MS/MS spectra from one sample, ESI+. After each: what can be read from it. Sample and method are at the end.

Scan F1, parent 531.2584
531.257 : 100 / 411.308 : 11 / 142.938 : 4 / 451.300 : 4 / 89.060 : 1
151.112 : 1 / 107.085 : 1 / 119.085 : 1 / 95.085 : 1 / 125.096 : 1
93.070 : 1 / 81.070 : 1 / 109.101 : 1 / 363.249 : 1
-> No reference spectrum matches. Formula: undetermined. Fragments with one fitting formula: 151.112 C10H15O+, 125.096 C8H13O+, 119.085 C9H11+, 109.101 C8H13+, 107.085 C8H11+, 95.085 C7H11+, 93.070 C7H9+, 89.060 C4H9O2+, 81.070 C6H9+. Retention 360 s.

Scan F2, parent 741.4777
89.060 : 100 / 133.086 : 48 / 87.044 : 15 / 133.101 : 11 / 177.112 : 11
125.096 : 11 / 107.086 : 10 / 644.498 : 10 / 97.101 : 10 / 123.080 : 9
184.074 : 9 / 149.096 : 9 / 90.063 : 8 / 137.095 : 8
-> Tentative composition C40H69O12+. Confidence 0.59. Retention 367 s.
Assigned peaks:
- 177.112 = C8H17O4+
- 149.096 = C10H13O+
- 137.095 = C9H13O+
- 133.101 = C10H13+
- 133.086 = C6H13O3+
- 125.096 = C8H13O+
- 123.080 = C8H11O+
- 107.086 = C8H11+
- 97.101 = C7H13+
- 89.060 = C4H9O2+
- 87.044 = C4H7O2+
Possible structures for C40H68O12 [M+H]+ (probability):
- Phthoramycin, CCC(O)CC1OC2(CCC1C)CC1OC(=O)C=CC(C)(O)C(O)C(C)C(O)CC(O)C(C)(O)CCCC=CC3CC(C)COC3(O)CC(O2)C1C (10%)
- none of these (90%)

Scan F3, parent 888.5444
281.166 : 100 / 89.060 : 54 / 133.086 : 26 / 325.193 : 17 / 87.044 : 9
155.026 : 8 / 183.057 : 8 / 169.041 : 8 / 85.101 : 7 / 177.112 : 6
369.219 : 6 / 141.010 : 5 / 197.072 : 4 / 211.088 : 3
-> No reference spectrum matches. Formula: undetermined. Fragments with one fitting formula: 133.086 C6H13O3+, 89.060 C4H9O2+, 87.044 C4H7O2+, 85.101 C6H13+. Possible markers: 133.086 (polyethylene glycol unit), 89.060 (polyethylene glycol unit). Retention 388 s.

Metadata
Species named by the depositors: Homo sapiens
MS platform: Q Exactive
Sample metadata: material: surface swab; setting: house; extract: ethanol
Project: Homechem LCMS data
Keywords: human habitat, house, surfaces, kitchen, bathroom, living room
